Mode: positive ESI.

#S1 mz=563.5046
81.0694 (29) [C6H9+] 83.0848 (47) [C6H11+] 93.0698 (15) [C7H9+] 95.0853 (32) [C7H11+] 97.1011 (71) [C7H13+] 109.1012 (26) [C8H13+] 111.1169 (41) [C8H15+] 121.1012 (13) [C9H13+] 123.1171 (14) [C9H15+] 125.1328 (17) [C9H17+] 147.1178 (13) [C11H15+] 149.1325 (20) [C11H17+] 151.1134 (19) 151.1488 (15) [C11H19+] 161.1332 (15) [C12H17+] 163.1488 (15) [C12H19+] 165.1285 (16) [C11H17O+] 167.1444 (16) 175.1492 (13) [C13H19+] 179.1443 (21) [C12H19O+] 181.1587 (13) [C12H21O+] 193.1593 (18) [C13H21O+] 207.1755 (14) [C14H23O+] 245.2274 (64) [C18H29+] 247.2415 (16) [C18H31+] 263.2389 (100) 264.2404 (16) 265.2551 (35)
-> The ion is C36H67O4+. Class: Fatty Acyls. Estimated probability 1.00. Elutes at 8.4 min.

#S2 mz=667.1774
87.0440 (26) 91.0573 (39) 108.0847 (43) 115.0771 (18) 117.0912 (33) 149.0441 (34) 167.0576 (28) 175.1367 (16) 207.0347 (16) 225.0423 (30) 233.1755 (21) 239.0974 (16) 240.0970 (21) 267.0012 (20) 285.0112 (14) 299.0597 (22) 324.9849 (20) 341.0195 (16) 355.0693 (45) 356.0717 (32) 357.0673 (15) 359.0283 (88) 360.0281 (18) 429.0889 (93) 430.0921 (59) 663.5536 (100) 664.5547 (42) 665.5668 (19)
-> Likely siloxane background ion. This scan alone may not settle the call. Estimated probability 0.93. Elutes at 8.5 min.

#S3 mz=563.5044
81.0697 (24) [C6H9+] 83.0850 (44) [C6H11+] 95.0860 (28) [C7H11+] 97.1011 (58) [C7H13+] 109.1012 (23) [C8H13+] 111.1173 (48) [C8H15+] 119.0864 (13) [C9H11+] 121.1009 (18) [C9H13+] 123.1178 (18) [C9H15+] 125.1334 (23) [C9H17+] 133.1017 (14) [C10H13+] 135.1172 (16) [C10H15+] 147.1176 (14) [C11H15+] 149.1330 (25) [C11H17+] 161.1328 (16) [C12H17+] 163.1495 (15) 165.1278 (16) [C11H17O+] 167.1447 (14) 175.1488 (14) [C13H19+] 179.1440 (19) [C12H19O+] 181.1603 (14) 193.1599 (18) [C13H21O+] 245.2279 (67) 246.2320 (12) 247.2439 (17) 263.2386 (100) 264.2430 (21) 265.2541 (36) [C18H33O+]
-> The ion is C36H67O4+. Class: Fatty Acyls. Estimated probability 1.00. Elutes at 8.5 min.

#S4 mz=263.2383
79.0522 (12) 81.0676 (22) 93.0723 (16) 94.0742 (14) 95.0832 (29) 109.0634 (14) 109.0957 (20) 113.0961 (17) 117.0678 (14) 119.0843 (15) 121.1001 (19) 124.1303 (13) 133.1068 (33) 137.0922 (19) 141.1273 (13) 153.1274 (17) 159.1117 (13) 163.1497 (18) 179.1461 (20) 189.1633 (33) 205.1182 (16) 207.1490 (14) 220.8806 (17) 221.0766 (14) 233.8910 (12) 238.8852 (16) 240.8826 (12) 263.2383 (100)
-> Tentative composition C18H31O+. Some main peaks are unassigned, so the spectrum may be mixed. Elutes at 8.5 min.

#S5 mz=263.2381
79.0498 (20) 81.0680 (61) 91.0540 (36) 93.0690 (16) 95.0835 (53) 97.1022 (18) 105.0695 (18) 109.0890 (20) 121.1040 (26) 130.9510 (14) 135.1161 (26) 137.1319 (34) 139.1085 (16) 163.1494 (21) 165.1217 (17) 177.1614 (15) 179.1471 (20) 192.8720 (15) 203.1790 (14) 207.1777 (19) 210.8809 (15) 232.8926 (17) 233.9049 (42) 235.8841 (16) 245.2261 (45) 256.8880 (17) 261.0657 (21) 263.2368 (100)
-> The ion is C18H31O+. Some main peaks are unassigned, so the spectrum may be mixed. Elutes at 8.5 min.

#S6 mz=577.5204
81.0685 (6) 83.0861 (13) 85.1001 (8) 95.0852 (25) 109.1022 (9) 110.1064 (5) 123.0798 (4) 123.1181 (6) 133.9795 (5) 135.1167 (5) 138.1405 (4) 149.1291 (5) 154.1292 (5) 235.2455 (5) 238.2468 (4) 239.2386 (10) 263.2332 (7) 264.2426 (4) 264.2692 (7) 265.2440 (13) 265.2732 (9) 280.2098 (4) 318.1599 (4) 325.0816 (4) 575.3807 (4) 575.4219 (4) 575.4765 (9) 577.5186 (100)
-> Tentative composition C37H69O4+. Elutes at 8.5 min.

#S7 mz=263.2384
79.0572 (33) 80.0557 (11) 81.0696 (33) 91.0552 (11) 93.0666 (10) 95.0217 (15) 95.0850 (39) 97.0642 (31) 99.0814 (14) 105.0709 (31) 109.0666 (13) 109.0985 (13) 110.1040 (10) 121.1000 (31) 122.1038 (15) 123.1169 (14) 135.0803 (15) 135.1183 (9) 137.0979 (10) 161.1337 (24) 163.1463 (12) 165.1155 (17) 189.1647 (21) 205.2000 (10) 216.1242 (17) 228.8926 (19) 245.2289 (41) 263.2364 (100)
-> The ion is C18H31O+. Elutes at 8.6 min.

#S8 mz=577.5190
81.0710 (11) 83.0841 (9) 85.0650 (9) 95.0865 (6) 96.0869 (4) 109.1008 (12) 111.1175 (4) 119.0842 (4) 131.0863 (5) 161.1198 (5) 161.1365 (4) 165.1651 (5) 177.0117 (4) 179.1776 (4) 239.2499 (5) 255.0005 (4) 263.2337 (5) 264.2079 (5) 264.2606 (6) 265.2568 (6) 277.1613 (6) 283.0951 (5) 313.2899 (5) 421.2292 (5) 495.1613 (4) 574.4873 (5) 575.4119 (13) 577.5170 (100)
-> Fragments with one fitting formula: 131.0863 C10H11+, 111.1175 C8H15+, 109.1008 C8H13+, 85.0650 C5H9O+. Elutes at 8.6 min.

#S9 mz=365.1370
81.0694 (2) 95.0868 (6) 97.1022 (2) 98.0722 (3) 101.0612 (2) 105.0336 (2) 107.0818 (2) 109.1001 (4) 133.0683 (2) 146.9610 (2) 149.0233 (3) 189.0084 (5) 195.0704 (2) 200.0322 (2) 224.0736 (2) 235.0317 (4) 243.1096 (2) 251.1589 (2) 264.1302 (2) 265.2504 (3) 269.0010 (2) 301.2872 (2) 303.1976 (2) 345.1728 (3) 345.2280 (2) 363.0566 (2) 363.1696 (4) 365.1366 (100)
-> Tentative composition C20H22NaO5+. Elutes at 8.6 min.

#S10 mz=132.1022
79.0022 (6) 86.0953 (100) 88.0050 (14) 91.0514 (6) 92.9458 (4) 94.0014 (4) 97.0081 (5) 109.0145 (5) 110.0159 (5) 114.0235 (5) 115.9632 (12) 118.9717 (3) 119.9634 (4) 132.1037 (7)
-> The ion is C6H14NO2+. This scan alone may not settle the call. Elutes at 8.6 min.

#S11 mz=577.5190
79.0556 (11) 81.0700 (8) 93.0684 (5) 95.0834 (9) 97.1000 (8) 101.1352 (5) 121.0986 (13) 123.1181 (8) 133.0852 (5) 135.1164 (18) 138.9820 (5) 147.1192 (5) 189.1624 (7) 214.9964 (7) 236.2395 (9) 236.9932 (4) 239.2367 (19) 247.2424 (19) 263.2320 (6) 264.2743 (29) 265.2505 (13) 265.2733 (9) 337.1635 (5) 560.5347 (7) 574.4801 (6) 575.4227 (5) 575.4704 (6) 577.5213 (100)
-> Fragments with one fitting formula: 135.1164 C10H15+, 81.0700 C6H9+. Elutes at 8.6 min.

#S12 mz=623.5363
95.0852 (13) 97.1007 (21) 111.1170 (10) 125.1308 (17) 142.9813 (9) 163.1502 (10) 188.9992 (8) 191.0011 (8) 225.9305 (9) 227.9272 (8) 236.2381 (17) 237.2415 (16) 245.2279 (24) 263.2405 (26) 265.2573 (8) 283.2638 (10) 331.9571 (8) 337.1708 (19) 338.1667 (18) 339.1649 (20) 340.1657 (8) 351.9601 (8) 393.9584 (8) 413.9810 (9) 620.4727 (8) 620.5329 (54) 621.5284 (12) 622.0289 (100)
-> Fragments with one fitting formula: 111.1170 C8H15+, 95.0852 C7H11+. Elutes at 8.6 min.

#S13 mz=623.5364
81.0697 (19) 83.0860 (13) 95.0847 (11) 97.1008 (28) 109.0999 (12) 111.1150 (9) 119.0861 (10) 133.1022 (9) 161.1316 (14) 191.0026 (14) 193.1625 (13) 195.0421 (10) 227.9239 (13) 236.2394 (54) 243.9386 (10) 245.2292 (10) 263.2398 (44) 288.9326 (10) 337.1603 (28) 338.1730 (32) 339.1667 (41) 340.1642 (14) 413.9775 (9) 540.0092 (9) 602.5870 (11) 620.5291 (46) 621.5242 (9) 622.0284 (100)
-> Fragments with one fitting formula: 119.0861 C9H11+, 97.1008 C7H13+, 83.0860 C6H11+, 81.0697 C6H9+. Elutes at 8.6 min.

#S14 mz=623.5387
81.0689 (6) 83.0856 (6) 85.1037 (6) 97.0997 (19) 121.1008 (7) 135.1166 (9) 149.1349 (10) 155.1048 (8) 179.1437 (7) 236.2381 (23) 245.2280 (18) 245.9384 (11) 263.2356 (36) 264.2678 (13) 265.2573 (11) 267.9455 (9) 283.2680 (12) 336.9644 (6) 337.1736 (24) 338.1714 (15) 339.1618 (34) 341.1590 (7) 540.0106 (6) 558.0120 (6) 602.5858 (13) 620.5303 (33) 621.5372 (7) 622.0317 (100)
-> Fragments with one fitting formula: 135.1166 C10H15+, 121.1008 C9H13+, 83.0856 C6H11+. Elutes at 8.6 min.

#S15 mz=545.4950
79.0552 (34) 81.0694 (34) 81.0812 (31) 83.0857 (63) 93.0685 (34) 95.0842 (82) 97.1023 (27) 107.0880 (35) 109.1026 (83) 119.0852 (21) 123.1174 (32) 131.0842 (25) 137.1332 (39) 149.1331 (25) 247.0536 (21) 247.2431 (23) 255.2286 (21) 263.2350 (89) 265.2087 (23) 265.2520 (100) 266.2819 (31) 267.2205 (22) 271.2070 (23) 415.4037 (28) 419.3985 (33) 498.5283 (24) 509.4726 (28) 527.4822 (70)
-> Tentative composition C36H65O3+. Elutes at 8.6 min.

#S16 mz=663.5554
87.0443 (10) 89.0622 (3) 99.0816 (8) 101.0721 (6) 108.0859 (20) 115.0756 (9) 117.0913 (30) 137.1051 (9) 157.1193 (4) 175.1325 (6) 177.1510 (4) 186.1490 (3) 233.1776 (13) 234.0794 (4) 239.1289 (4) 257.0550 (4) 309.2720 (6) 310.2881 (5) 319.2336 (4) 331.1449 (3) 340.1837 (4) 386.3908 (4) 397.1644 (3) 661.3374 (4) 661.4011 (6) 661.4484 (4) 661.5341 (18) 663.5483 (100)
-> Fragments with one fitting formula: 117.0913 C6H13O2+, 115.0756 C6H11O2+, 87.0443 C4H7O2+. Elutes at 8.6 min.

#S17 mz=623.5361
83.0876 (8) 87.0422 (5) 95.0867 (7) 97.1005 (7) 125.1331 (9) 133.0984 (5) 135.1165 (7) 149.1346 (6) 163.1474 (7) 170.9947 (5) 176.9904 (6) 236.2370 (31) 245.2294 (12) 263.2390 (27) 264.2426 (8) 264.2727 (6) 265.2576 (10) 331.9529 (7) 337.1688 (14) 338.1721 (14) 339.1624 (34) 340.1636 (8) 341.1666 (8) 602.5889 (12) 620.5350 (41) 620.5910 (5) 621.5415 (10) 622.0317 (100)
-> Fragments with one fitting formula: 135.1165 C10H15+, 125.1331 C9H17+. Elutes at 8.6 min.

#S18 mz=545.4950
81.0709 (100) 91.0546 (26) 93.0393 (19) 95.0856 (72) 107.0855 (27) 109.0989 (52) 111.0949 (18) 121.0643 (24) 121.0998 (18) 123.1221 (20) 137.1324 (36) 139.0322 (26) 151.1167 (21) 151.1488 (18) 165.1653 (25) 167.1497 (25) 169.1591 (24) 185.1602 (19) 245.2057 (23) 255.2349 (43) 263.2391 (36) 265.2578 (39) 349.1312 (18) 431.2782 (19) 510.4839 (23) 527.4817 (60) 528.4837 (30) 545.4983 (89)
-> Fragments with one fitting formula: 169.1591 C11H21O+, 151.1488 C11H19+, 137.1324 C10H17+, 107.0855 C8H11+, 95.0856 C7H11+, 91.0546 C7H7+. Elutes at 8.6 min.

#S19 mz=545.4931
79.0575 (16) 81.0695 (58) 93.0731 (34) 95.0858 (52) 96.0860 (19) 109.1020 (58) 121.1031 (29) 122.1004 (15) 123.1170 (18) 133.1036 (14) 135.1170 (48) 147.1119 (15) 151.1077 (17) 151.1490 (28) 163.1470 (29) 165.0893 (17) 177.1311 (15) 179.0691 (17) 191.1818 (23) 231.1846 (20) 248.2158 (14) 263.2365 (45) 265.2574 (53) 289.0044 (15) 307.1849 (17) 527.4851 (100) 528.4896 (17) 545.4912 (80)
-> Formula candidates: C36H65O3+ (52% of fragment height). If right, neutral C36H64O3, [M+H]+. Assuming C36H65O3+: fragment formulas: 527.4851 C36H63O2+, 263.2365 C18H31O+, 151.1490 C11H19+, 135.1170 C10H15+, 123.1170 C9H15+, 109.1020 C8H13+, 95.0858 C7H11+, 81.0695 C6H9+. Elutes at 8.6 min.

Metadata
Organism: Homo sapiens
Mass spectrometer: maXis
Sample metadata: recent antibiotic use: <6 months; extract: ethanol extraction; material: stool
Data set: CMI - UVA Fecal Metabolomics 10.11.2018
Keywords: CMI, GNPS, Fecal, Metabolomics
Repository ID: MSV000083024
